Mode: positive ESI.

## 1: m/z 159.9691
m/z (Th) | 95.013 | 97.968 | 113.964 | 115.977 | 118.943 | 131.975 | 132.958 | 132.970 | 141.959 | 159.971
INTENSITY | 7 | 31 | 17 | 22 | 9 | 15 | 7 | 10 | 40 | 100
Likely inorganic or metal-containing ion. This scan alone may not settle the call. Estimated probability 0.78. Retention 162 s.

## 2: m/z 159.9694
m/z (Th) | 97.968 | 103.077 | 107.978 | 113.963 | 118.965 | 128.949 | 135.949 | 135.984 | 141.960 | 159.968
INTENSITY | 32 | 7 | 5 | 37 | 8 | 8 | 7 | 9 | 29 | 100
Best ion formula, uncertain: C4H2NO4S+. Retention 164 s.

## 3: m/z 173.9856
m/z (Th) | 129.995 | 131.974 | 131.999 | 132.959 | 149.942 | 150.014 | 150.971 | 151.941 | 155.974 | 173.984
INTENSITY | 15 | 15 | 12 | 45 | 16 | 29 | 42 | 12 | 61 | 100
Best ion formula, uncertain: C5H4NO4S+. Retention 168 s.

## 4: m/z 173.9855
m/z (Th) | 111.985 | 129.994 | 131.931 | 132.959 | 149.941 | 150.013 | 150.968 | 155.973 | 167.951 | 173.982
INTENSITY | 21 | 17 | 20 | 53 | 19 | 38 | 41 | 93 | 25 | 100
No formula scored well. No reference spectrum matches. Retention 169 s.

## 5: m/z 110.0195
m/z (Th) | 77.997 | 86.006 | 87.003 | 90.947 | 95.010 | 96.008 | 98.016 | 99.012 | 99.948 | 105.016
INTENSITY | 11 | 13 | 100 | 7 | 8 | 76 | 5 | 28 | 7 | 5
Reads as magnesium adduct ion (MgC2H7O2Na+). Estimated probability 0.81. Retention 170 s.

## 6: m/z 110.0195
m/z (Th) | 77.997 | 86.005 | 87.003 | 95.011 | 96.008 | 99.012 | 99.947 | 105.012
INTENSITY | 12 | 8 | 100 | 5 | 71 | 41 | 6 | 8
Reads as magnesium adduct ion (MgC2H7O2Na+). Estimated probability 0.81. Retention 171 s.

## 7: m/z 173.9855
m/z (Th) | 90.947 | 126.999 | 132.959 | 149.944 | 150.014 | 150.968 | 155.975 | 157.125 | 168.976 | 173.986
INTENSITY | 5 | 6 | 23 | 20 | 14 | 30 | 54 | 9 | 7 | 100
Best ion formula, uncertain: C5H4NO4S+. Retention 172 s.

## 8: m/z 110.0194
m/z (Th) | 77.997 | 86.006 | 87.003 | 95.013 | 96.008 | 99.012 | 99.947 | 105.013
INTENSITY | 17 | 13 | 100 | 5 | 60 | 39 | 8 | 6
Reads as magnesium adduct ion (MgC2H7O2Na+). Estimated probability 0.81. Retention 172 s.

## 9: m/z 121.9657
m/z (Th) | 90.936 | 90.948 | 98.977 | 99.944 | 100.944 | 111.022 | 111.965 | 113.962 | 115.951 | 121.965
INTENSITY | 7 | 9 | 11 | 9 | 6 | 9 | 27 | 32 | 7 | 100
Likely inorganic or metal-containing ion. This scan alone may not settle the call. Estimated probability 0.78. Retention 173 s.

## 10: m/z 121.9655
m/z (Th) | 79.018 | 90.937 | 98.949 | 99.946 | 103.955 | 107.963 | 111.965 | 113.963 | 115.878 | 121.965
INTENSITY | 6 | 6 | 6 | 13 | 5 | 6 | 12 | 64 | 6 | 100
Likely inorganic or metal-containing ion. Estimated probability 0.80. Retention 174 s.

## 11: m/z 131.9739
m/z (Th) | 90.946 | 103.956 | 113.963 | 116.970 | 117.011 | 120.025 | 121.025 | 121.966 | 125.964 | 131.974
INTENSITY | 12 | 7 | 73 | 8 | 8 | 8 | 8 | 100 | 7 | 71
Reads as iron adduct ion (FeC2H6NO2+). Estimated probability 0.97. Retention 175 s.

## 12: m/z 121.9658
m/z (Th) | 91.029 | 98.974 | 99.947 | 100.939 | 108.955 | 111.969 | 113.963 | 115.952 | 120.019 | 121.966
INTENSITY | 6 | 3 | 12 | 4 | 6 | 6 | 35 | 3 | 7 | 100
Likely inorganic or metal-containing ion. Estimated probability 0.80. Retention 175 s.

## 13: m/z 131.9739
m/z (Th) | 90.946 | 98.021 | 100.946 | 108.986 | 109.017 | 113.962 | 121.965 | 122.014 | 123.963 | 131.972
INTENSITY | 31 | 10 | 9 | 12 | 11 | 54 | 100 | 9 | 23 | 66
Reads as iron adduct ion (FeC2H6NO2+). Estimated probability 0.97. Retention 176 s.

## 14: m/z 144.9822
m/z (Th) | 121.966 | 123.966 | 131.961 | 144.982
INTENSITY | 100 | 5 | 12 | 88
Likely inorganic or metal-containing ion. This scan alone may not settle the call. Estimated probability 0.77. Retention 178 s.

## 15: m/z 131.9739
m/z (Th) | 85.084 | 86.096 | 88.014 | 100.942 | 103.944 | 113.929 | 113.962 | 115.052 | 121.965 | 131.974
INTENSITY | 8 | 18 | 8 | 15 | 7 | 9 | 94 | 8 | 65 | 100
Likely inorganic or metal-containing ion. Estimated probability 0.80. Retention 178 s.

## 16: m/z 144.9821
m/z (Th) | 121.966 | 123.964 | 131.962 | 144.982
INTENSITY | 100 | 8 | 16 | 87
Likely inorganic or metal-containing ion. Estimated probability 0.80. Retention 179 s.

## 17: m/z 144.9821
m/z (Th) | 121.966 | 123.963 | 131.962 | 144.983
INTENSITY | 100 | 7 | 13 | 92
Likely inorganic or metal-containing ion. Estimated probability 0.80. Retention 180 s.

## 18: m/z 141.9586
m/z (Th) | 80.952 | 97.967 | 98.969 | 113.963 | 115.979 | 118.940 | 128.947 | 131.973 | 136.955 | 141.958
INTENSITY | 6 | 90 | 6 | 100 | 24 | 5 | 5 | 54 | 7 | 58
Likely inorganic or metal-containing ion. Estimated probability 0.80. Retention 181 s.

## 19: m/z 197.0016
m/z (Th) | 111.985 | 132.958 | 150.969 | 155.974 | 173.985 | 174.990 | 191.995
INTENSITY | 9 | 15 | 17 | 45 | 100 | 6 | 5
Likely inorganic or metal-containing ion. Estimated probability 0.80. Retention 181 s.

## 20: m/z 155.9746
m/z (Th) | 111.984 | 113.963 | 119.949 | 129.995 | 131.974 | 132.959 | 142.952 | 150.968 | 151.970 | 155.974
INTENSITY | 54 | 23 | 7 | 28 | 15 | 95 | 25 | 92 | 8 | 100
Likely inorganic or metal-containing ion. Estimated probability 0.80. Retention 181 s.

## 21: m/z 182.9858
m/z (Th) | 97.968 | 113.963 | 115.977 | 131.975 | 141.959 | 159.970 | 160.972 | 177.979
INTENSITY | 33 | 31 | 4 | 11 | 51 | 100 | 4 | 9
Likely inorganic or metal-containing ion. Estimated probability 0.80. Retention 182 s.

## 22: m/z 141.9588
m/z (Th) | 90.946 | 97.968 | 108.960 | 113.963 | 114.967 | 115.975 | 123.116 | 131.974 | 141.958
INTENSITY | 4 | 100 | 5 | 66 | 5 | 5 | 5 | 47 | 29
Likely inorganic or metal-containing ion. Estimated probability 0.80. Retention 182 s.

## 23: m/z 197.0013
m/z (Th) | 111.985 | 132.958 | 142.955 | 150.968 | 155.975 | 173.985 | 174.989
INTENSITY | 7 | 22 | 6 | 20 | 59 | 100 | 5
Likely inorganic or metal-containing ion. Estimated probability 0.80. Retention 182 s.

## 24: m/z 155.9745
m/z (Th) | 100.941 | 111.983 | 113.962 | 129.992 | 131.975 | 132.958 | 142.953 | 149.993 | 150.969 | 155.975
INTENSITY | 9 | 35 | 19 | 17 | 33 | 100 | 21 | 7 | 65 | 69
Likely inorganic or metal-containing ion. Estimated probability 0.80. Retention 183 s.

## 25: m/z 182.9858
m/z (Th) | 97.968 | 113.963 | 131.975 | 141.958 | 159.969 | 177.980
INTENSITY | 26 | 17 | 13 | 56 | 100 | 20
Likely inorganic or metal-containing ion. Estimated probability 0.80. Retention 184 s.

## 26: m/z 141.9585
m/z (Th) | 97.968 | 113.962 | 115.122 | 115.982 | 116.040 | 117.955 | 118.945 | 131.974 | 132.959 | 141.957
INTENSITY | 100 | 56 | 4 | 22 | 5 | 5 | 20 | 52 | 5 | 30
Likely inorganic or metal-containing ion. Estimated probability 0.80. Retention 184 s.

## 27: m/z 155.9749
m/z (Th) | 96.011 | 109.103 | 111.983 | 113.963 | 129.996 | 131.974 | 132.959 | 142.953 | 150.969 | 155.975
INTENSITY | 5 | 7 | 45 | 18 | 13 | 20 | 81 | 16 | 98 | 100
Likely inorganic or metal-containing ion. Estimated probability 0.80. Retention 184 s.

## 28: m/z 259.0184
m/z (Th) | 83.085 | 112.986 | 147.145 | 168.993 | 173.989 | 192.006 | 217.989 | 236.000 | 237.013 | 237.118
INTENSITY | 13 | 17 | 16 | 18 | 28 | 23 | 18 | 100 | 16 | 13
No formula scored well. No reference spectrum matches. Retention 187 s.

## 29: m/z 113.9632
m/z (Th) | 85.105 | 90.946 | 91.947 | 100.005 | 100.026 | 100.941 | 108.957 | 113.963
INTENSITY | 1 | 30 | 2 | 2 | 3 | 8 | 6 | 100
Likely inorganic or metal-containing ion. Estimated probability 0.80. Retention 192 s.

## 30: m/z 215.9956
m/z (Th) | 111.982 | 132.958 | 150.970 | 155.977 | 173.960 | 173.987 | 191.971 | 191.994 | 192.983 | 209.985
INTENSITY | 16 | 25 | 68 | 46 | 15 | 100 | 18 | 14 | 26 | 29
Likely inorganic or metal-containing ion. Estimated probability 0.80. Retention 193 s.

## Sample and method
Instrument: maXis
Run type: blank
Project: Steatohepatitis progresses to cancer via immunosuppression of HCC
